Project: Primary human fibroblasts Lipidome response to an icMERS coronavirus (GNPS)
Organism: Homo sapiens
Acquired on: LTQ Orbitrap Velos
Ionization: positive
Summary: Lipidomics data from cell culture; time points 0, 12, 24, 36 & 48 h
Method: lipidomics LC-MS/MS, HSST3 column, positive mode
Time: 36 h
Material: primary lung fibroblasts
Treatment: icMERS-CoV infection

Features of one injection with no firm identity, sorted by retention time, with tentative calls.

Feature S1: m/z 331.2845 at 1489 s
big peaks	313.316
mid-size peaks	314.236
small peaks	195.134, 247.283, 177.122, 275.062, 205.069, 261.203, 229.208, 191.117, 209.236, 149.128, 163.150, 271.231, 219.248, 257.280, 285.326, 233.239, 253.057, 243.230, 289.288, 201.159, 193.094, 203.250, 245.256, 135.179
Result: Ion formula probably C19H39O4+. This scan alone may not settle the call. Much of the strong signal is not assigned to this ion.

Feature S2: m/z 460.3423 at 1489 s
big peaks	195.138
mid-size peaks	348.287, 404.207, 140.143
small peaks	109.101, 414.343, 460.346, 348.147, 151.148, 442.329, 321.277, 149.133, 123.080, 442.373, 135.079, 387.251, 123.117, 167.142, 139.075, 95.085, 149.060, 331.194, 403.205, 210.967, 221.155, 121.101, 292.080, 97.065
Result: Fragments: 195.138 C12H19O2+, 140.143 C9H18N+. Ion formula probably C28H46NO4+.

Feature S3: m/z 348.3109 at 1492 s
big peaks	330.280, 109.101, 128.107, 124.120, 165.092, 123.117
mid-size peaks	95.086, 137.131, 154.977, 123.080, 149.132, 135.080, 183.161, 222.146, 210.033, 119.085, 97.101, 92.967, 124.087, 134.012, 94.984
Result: By mass alone: 123.117 C9H15+, 109.101 C8H13+, 97.101 C7H13+, 95.086 C7H11+.

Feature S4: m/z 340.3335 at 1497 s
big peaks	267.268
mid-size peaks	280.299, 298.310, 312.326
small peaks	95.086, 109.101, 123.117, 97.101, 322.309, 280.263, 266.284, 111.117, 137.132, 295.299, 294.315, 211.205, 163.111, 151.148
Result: Tentative formulas, best first: C20H42N3O+ 0.16. By mass alone: 109.101 C8H13+, 95.086 C7H11+.

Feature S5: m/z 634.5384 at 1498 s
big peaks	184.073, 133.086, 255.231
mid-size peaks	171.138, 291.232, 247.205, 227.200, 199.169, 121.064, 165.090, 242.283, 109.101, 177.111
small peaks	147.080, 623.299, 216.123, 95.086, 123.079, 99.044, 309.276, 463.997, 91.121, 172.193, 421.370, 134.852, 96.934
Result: By mass alone: 109.101 C8H13+, 95.086 C7H11+.

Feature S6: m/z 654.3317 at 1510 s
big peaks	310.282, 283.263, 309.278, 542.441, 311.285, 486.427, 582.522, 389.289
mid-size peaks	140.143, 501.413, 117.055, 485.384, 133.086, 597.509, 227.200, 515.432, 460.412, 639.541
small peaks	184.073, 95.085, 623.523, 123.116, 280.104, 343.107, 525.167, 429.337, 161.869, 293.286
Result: By mass alone: 140.143 C9H18N+, 123.116 C9H15+, 117.055 C5H9O3+, 95.085 C7H11+.

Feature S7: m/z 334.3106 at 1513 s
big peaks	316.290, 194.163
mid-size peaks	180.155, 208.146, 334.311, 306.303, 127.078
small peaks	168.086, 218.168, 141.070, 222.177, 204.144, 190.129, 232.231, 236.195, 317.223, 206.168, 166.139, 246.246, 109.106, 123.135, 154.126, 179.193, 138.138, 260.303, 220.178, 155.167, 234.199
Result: Ion formula probably C22H40NO+. This scan alone may not settle the call. Much of the strong signal is not assigned to this ion.

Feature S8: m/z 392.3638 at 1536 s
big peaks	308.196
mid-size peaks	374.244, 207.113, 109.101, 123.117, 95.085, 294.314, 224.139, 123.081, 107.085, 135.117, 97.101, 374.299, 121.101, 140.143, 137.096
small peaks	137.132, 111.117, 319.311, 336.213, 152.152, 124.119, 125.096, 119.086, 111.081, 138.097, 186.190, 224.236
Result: By mass alone: 123.117 C9H15+, 123.081 C8H11O+, 109.101 C8H13+, 107.085 C8H11+, 95.085 C7H11+.

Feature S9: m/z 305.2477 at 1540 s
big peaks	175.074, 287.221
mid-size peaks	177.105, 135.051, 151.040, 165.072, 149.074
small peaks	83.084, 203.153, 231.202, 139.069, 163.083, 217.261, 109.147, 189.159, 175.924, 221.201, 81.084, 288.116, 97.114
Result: Ion formula C20H33O2+; adduct and structure open. This scan alone may not settle the call. Much of the strong signal is not assigned to this ion.

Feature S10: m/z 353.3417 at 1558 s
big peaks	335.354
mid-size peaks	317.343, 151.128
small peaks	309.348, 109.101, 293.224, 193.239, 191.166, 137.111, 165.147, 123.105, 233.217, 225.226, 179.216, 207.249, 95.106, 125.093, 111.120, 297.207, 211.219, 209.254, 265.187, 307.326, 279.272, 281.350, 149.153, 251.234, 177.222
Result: Ion formula C23H45O2+; adduct and structure open. This scan alone may not settle the call. Much of the strong signal is not assigned to this ion.

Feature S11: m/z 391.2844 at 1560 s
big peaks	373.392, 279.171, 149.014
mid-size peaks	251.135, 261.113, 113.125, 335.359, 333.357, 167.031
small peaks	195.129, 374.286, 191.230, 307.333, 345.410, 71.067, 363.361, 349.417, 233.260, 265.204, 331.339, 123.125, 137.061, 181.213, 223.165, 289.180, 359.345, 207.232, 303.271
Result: Ion formula C24H39O4+; adduct and structure open. This scan alone may not settle the call. Much of the strong signal is not assigned to this ion.

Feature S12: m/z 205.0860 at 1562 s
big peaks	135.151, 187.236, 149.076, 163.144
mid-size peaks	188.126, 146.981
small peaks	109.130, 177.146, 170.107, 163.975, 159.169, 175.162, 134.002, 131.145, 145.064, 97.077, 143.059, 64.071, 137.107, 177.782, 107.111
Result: Ion formula C12H13O3+; adduct and structure open. This scan alone may not settle the call. Much of the strong signal is not assigned to this ion.

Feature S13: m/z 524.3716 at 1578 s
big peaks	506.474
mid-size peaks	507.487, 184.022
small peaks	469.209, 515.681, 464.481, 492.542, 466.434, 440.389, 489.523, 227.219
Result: Ion formula C26H55NO7P+; adduct and structure open. This scan alone may not settle the call. Much of the strong signal is not assigned to this ion.

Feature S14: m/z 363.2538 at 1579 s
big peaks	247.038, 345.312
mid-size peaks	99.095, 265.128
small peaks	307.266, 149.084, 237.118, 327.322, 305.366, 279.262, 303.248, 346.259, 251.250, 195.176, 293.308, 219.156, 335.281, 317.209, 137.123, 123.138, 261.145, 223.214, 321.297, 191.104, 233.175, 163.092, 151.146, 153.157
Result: Ion formula C22H35O4+; adduct and structure open. This scan alone may not settle the call. Much of the strong signal is not assigned to this ion.

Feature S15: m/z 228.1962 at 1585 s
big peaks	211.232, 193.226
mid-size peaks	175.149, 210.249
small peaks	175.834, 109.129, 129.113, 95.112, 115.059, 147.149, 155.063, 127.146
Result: Ion formula probably C13H26NO2+. This scan alone may not settle the call. Much of the strong signal is not assigned to this ion.

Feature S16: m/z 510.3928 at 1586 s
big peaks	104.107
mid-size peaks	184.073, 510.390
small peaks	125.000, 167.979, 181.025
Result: Likely the lipid LPC O-18:0 (C26H56NO6P, [M+H]+).

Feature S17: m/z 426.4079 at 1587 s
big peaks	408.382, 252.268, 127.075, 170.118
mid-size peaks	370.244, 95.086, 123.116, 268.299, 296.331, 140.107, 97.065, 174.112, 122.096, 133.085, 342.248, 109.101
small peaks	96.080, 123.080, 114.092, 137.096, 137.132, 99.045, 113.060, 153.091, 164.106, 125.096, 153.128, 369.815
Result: By mass alone: 123.116 C9H15+, 122.096 C8H12N+, 109.101 C8H13+, 96.080 C6H10N+, 95.086 C7H11+.

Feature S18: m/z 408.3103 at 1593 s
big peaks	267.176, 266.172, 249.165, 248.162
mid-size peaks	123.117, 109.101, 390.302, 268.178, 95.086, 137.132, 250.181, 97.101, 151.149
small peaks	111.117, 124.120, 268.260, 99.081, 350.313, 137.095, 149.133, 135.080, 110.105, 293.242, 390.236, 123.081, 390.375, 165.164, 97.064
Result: Ion formula probably C24H42NO4+. This scan alone may not settle the call.

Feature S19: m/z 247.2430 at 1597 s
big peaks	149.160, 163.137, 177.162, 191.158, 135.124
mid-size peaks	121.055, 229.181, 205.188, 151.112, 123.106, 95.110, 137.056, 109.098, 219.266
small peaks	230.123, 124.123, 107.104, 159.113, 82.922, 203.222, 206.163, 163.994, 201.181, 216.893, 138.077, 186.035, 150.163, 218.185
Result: Ion formula C18H31+; adduct and structure open. This scan alone may not settle the call. Much of the strong signal is not assigned to this ion.
